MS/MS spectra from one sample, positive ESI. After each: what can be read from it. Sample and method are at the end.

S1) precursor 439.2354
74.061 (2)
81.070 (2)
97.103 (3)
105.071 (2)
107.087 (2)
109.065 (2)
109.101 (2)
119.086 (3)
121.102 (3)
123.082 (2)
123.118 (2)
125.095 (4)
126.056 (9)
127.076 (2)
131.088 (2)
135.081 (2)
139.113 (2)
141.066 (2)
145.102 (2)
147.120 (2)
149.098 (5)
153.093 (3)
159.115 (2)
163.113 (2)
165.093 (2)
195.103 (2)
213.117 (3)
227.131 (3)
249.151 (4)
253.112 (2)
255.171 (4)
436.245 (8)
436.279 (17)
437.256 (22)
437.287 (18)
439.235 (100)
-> Fragments with one fitting formula: 149.098 C10H13O+, 145.102 C11H13+, 141.066 C6H9N2O2+, 126.056 C6H8NO2+, 123.118 C9H15+, 123.082 C8H11O+, 121.102 C9H13+, 119.086 C9H11+, 109.101 C8H13+, 105.071 C8H9+, 97.103 C7H13+, 81.070 C6H9+, 74.061 C3H8NO+. RT = 300 s

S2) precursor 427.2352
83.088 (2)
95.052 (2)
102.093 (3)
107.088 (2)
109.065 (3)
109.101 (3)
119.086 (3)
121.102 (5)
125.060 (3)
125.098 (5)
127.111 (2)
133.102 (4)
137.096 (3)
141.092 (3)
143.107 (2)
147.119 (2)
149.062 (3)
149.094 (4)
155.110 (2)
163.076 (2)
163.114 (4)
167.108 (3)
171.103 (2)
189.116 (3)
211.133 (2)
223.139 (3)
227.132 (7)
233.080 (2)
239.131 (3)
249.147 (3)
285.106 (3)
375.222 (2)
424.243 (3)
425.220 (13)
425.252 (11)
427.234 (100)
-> Fragments with one fitting formula: 147.119 C11H15+, 141.092 C8H13O2+, 133.102 C10H13+, 121.102 C9H13+, 119.086 C9H11+, 109.101 C8H13+, 102.093 C5H12NO+. RT = 297 s

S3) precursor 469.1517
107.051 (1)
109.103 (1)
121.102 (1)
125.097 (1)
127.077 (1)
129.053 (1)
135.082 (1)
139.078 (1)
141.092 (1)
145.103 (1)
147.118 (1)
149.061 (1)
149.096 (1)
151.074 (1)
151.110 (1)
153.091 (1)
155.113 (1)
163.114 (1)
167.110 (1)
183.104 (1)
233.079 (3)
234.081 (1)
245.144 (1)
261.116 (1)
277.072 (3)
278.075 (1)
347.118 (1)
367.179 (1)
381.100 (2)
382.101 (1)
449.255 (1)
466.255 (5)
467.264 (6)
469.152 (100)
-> Fragments with one fitting formula: 163.114 C11H15O+, 147.118 C11H15+, 145.103 C11H13+, 127.077 C7H11O2+, 125.097 C8H13O+, 121.102 C9H13+, 107.051 C7H7O+. RT = 307 s

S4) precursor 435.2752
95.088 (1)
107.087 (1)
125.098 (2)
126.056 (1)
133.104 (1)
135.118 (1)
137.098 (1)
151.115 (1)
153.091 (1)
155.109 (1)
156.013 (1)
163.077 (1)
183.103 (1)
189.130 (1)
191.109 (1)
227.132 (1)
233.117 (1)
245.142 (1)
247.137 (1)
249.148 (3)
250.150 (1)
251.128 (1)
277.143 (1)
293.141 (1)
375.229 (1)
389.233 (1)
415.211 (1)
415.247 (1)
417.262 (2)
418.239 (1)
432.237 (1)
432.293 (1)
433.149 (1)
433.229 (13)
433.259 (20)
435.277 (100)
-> Best ion formula, uncertain: C25H39O6+. RT = 304 s

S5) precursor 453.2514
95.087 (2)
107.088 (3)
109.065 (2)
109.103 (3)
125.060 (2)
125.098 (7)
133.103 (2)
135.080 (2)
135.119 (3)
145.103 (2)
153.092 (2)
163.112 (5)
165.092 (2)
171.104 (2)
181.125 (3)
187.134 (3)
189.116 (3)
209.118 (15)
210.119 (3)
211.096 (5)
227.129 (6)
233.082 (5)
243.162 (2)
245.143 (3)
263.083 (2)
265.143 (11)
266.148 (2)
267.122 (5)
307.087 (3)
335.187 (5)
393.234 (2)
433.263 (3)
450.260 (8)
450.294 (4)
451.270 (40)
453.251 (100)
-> Best ion formula, uncertain: C24H37O8+. Another ion of the same compound would help confirm this. RT = 310 s

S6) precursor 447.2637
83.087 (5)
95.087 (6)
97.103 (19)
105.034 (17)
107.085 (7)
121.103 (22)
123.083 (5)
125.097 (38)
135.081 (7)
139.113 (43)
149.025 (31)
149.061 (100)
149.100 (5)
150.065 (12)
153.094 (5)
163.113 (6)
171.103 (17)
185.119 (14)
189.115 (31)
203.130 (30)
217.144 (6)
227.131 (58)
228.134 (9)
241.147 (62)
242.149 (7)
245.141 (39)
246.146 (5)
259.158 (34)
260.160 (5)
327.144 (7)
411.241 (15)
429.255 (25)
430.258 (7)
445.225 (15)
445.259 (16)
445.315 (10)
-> Precursor loses H2O to 429.255. Fragments with one fitting formula: 97.103 C7H13+, 95.087 C7H11+, 83.087 C6H11+. RT = 305 s

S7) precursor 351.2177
81.071 (2) C6H9+
91.055 (1) C7H7+
93.071 (1) C7H9+
97.067 (1)
107.049 (1) C7H7O+
107.086 (1) C8H11+
109.102 (1) C8H13+
119.086 (1) C9H11+
121.029 (3) C7H5O2+
121.104 (1)
123.081 (1) C8H11O+
125.061 (1) C7H9O2+
131.087 (1) C10H11+
135.115 (1)
145.103 (2)
149.060 (2) C9H9O2+
149.097 (2) C10H13O+
159.118 (1) C12H15+
161.096 (1) C11H13O+
165.056 (3) C9H9O3+
166.058 (1)
173.134 (1) C13H17+
175.114 (1) C12H15O+
179.108 (1) C11H15O2+
191.106 (1)
235.096 (2) C13H15O4+
245.075 (1)
247.087 (1)
251.130 (1) C14H19O4+
291.159 (1) C17H23O4+
332.262 (1)
333.207 (2) C20H29O4+
334.209 (1)
335.195 (1)
349.202 (12)
351.218 (100) C20H31O5+ (precursor)
-> Ion formula C20H31O5+; adduct and structure open. Estimated probability 1.00. RT = 306 s

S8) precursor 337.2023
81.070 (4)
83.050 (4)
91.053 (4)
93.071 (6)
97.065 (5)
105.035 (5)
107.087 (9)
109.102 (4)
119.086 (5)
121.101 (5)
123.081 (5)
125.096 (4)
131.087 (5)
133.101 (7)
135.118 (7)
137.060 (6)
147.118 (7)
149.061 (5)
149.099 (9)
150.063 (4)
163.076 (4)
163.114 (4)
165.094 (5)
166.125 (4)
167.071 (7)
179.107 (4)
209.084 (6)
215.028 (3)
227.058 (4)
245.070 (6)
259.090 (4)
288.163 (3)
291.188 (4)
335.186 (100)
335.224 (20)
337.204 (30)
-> Best ion formula, uncertain: C19H29O5+. This spectrum alone may not be enough to confirm it. RT = 309 s

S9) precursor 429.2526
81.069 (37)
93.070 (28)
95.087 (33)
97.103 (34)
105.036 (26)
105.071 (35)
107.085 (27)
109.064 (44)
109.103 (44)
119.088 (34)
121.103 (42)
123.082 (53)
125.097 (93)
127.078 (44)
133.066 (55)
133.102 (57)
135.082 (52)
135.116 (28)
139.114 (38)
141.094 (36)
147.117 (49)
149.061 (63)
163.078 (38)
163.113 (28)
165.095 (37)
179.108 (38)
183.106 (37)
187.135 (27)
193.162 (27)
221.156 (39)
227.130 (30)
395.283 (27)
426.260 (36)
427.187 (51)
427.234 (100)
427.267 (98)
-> Fragments with one fitting formula: 147.117 C11H15+, 133.102 C10H13+, 125.097 C8H13O+, 123.082 C8H11O+, 121.103 C9H13+, 109.103 C8H13+, 105.071 C8H9+, 95.087 C7H11+, 93.070 C7H9+. RT = 303 s

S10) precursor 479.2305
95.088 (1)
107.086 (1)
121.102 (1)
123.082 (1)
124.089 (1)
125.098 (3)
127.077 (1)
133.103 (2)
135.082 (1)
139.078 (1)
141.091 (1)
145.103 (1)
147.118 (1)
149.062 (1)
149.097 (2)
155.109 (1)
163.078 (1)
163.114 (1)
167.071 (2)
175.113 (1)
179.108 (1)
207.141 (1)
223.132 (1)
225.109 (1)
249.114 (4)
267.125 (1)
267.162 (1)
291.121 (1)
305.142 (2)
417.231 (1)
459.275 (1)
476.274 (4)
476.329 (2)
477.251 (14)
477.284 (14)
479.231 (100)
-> Fragments with one fitting formula: 163.114 C11H15O+, 147.118 C11H15+, 145.103 C11H13+, 135.082 C9H11O+, 133.103 C10H13+, 127.077 C7H11O2+, 125.098 C8H13O+, 121.102 C9H13+, 107.086 C8H11+. RT = 301 s

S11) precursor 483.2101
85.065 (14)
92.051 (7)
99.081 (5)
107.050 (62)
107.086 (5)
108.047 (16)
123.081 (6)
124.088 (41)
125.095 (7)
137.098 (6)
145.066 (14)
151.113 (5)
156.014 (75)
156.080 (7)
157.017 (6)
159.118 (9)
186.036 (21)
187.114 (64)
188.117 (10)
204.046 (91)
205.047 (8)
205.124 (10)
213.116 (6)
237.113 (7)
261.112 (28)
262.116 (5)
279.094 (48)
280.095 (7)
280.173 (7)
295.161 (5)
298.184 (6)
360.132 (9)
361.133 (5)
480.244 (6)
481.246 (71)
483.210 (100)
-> Fragments with one fitting formula: 159.118 C12H15+, 151.113 C10H15O+, 107.086 C8H11+, 107.050 C7H7O+. RT = 310 s

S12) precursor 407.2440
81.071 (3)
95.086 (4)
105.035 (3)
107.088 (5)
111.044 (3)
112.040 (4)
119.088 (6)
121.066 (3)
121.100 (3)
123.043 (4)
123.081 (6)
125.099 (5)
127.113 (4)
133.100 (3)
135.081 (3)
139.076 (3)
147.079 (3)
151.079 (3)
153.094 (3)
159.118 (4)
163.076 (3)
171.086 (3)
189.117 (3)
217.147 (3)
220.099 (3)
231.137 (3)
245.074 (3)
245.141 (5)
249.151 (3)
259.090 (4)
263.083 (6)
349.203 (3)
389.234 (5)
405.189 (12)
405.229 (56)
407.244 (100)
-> Best ion formula, uncertain: C23H35O6+. RT = 309 s

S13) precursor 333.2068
81.072 (8)
93.070 (9) C7H9+
95.087 (13)
97.066 (9) C6H9O+
105.034 (18) C7H5O+
105.071 (6) C8H9+
107.050 (10) C7H7O+
107.086 (16) C8H11+
109.066 (8) C7H9O+
109.102 (11) C8H13+
119.089 (11)
120.086 (6)
121.030 (100) C7H5O2+
121.103 (10) C9H13+
123.049 (7)
125.098 (13)
133.102 (12) C10H13+
137.097 (8) C9H13O+
138.061 (7)
145.103 (10)
149.062 (49)
149.098 (11)
150.064 (16)
153.092 (9) C9H13O2+
163.117 (6)
165.056 (84) C9H9O3+
165.093 (8)
166.064 (8)
176.111 (6)
189.120 (7)
247.089 (7)
279.196 (9) C17H27O3+
318.247 (13)
331.151 (6)
331.189 (24)
333.208 (58) C20H29O4+ (precursor)
-> Ion C20H29O4+, likely [M+H]+ of C20H28O4; structure open. Estimated probability 0.86. RT = 304 s

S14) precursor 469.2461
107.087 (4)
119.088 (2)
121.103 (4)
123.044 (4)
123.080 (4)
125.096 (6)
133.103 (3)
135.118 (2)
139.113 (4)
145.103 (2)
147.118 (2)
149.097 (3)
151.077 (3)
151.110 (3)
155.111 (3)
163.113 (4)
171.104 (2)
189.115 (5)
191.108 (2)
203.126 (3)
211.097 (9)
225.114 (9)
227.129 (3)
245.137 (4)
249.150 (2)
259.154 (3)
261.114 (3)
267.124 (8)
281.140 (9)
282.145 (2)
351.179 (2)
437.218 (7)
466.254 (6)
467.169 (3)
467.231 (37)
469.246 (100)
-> Fragments with one fitting formula: 163.113 C11H15O+, 149.097 C10H13O+, 147.118 C11H15+, 139.113 C9H15O+, 135.118 C10H15+, 107.087 C8H11+. RT = 300 s

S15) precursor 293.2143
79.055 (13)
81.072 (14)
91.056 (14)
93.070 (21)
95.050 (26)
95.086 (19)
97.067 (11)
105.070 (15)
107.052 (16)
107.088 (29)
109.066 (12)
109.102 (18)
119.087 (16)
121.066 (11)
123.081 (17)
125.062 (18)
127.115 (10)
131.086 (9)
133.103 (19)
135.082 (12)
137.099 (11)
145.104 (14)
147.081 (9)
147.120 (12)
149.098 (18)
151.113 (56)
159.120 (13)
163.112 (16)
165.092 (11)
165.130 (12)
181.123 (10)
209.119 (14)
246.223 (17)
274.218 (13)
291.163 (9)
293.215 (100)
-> Fragments with one fitting formula: 151.113 C10H15O+, 119.087 C9H11+, 109.102 C8H13+, 95.050 C6H7O+, 93.070 C7H9+, 91.056 C7H7+, 79.055 C6H7+. RT = 294 s

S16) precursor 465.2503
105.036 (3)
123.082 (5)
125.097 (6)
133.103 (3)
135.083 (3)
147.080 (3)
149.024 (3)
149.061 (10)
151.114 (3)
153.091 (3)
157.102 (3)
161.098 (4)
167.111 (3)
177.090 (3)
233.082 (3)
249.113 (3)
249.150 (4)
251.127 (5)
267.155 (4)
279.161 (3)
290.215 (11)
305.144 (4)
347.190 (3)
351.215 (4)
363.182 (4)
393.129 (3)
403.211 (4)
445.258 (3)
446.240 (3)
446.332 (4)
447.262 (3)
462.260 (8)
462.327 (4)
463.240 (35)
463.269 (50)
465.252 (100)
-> Fragments with one fitting formula: 157.102 C12H13+, 151.114 C10H15O+, 123.082 C8H11O+. RT = 308 s

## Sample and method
Study organism: Mus musculus
MS platform: impact
Preparation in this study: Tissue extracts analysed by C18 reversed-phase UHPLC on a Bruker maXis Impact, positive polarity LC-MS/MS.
Sample: method: C18 RP-UHPLC positive maXis Impact
